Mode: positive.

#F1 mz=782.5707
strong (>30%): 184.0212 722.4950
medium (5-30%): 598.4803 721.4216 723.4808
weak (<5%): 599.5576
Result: Tentative composition C44H81NO8P+. It comes off at 19.0 min.

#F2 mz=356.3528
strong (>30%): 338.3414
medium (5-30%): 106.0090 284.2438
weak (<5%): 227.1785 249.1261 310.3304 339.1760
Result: The ion is C22H46NO2+. It comes off at 17.8 min.

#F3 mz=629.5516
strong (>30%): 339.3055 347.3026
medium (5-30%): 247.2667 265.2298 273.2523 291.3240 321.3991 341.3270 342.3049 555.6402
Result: Tentative composition C41H73O4+. Some main peaks are unassigned, so the spectrum may be mixed. It comes off at 17.8 min.

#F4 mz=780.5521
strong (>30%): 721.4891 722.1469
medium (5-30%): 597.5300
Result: The ion is C42H80NNaO8P+. This scan alone may not settle the call. Some main peaks are unassigned, so the spectrum may be mixed. It comes off at 18.8 min.

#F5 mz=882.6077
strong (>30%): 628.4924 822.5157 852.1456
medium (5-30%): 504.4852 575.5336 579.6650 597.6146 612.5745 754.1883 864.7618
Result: Tentative composition C45H89NO13P+. Another ion of the same compound would help confirm this. It comes off at 18.9 min.

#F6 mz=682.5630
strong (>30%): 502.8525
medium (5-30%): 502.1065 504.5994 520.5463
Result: Reads as inorganic or metal-containing ion. It comes off at 19.2 min.

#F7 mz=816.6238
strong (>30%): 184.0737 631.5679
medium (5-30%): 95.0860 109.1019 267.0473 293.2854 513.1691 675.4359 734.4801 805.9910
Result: By mass alone: 109.1019 C8H13+, 95.0860 C7H11+. It comes off at 19.1 min.

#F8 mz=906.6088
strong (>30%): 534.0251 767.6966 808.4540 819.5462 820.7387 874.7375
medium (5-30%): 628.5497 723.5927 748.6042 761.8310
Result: Tentative composition C47H89NO13P+. It comes off at 18.1 min.

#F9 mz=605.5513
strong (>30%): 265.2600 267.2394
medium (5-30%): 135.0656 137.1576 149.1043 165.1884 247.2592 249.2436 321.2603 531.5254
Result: Tentative composition C39H73O4+. This scan alone may not settle the call. Some main peaks are unassigned, so the spectrum may be mixed. It comes off at 19.0 min.

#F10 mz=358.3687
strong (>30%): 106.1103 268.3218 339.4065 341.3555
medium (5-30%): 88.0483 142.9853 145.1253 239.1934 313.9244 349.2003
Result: Tentative composition C22H48NO2+. It comes off at 18.2 min.

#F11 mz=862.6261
strong (>30%): 264.2695 [C18H34N+]
medium (5-30%): 252.2685 [C17H34N+] 282.2801 [C18H36NO+] 520.5109 [C34H66NO2+]
weak (<5%): 207.9994 490.4996 823.5247
Result: A weak lead: Hex2Cer 34:1;O2, C46H87NO13, [M+H]+. It comes off at 18.5 min.

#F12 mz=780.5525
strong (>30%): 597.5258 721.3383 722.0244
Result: The ion is C42H80NNaO8P+. This scan alone may not settle the call. Some main peaks are unassigned, so the spectrum may be mixed. It comes off at 19.2 min.

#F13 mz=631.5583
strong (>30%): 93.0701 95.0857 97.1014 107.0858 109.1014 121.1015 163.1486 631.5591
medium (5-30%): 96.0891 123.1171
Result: By mass alone: 163.1486 C12H19+, 123.1171 C9H15+, 121.1015 C9H13+, 109.1014 C8H13+, 107.0858 C8H11+, 97.1014 C7H13+, 95.0857 C7H11+, 93.0701 C7H9+. It comes off at 18.1 min.

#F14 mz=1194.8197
strong (>30%): 219.1750 [C15H23O+] 563.2294 619.2920 675.3549 [C40H51O9+] 731.4176 [C44H59O9+]
medium (5-30%): 415.1764 [C23H27O7+] 729.2926 [C41H45O12+] 787.4808 [C48H67O9+] 843.5432 [C52H75O9+] 899.6061 [C56H83O9+]
Result: Tentative composition C73H112NO12+. It comes off at 19.1 min.

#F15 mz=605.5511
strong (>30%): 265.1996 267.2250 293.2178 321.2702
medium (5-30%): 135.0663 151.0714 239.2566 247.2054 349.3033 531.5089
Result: The ion is C39H73O4+. This scan alone may not settle the call. Some main peaks are unassigned, so the spectrum may be mixed. It comes off at 18.7 min.

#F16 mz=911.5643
strong (>30%): 282.9622 [C8H5NaO8P+] 651.5546 [C38H76NaO6+]
medium (5-30%): 629.5716 [C38H77O6+] 669.5757
Result: C47H85NaO13P+; most likely C47H85O13P as [M+Na]+. No structure assigned. This scan alone may not settle the call. It comes off at 18.0 min.

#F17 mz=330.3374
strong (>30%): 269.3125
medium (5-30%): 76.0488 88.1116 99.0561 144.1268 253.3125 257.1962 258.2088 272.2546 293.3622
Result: The ion is C20H44NO2+. Some main peaks are unassigned, so the spectrum may be mixed. It comes off at 18.3 min.

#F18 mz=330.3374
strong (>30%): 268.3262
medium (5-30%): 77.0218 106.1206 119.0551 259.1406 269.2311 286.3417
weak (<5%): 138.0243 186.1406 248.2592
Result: Tentative composition C20H44NO2+. Some main peaks are unassigned, so the spectrum may be mixed. It comes off at 18.1 min.

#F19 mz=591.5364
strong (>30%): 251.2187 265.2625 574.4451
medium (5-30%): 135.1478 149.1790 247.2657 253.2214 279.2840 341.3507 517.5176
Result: Tentative composition C38H71O4+. This scan alone may not settle the call. Some main peaks are unassigned, so the spectrum may be mixed. It comes off at 18.1 min.

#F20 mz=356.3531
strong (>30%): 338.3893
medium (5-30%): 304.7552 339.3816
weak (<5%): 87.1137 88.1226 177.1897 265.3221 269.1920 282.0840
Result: The ion is C22H46NO2+. Some main peaks are unassigned, so the spectrum may be mixed. It comes off at 18.0 min.

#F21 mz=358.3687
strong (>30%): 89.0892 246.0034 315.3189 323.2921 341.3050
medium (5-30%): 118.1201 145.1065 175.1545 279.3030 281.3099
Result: The ion is C22H48NO2+. Some main peaks are unassigned, so the spectrum may be mixed. It comes off at 18.0 min.

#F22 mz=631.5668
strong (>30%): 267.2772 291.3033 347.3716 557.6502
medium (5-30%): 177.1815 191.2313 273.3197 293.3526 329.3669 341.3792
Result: Tentative composition C41H75O4+. This scan alone may not settle the call. Some main peaks are unassigned, so the spectrum may be mixed. It comes off at 19.2 min.

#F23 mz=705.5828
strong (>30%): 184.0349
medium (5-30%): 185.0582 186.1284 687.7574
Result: Tentative composition C47H77O4+. This scan alone may not settle the call. Some main peaks are unassigned, so the spectrum may be mixed. It comes off at 18.4 min.

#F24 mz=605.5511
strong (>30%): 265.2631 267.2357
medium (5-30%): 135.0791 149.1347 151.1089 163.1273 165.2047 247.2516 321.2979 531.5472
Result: Tentative composition C39H73O4+. Some main peaks are unassigned, so the spectrum may be mixed. It comes off at 19.2 min.

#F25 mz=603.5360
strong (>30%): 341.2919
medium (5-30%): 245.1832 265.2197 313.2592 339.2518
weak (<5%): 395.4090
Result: Tentative composition C39H71O4+. This scan alone may not settle the call. Some main peaks are unassigned, so the spectrum may be mixed. It comes off at 17.8 min.

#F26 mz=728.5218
strong (>30%): 146.9822 [C2H5NaO4P+] 523.4736 [C33H63O4+] 545.4555 [C33H62NaO4+ loss of C5H14NO4P]
medium (5-30%): 669.4485 [C35H67NaO8P+ loss of C3H9N] 728.5204 [precursor]
weak (<5%): 441.2390
Result: C38H76NNaO8P+; most likely C38H76NO8P as [M+Na]+. No structure assigned. It comes off at 18.3 min.

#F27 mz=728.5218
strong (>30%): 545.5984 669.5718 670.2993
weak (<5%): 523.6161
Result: The ion is C38H76NNaO8P+. This scan alone may not settle the call. Some main peaks are unassigned, so the spectrum may be mixed. It comes off at 18.3 min.

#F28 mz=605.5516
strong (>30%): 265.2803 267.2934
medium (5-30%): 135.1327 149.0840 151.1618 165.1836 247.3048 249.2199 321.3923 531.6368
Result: The ion is C39H73O4+. This scan alone may not settle the call. Some main peaks are unassigned, so the spectrum may be mixed. It comes off at 18.9 min.

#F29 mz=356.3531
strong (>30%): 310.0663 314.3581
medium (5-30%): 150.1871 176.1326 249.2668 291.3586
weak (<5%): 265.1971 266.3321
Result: The ion is C22H46NO2+. Some main peaks are unassigned, so the spectrum may be mixed. It comes off at 18.1 min.

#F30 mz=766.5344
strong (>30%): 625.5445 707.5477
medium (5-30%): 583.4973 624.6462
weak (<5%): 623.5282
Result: The ion is C41H78NNaO8P+. This scan alone may not settle the call. It comes off at 18.2 min.

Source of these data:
Sample origin: Homo sapiens
MS platform: LTQ Orbitrap Velos
Strain: HEK293T
Material: cells
Treatment: viral protein ORF3a plasmid
Time: 48 h
Dataset: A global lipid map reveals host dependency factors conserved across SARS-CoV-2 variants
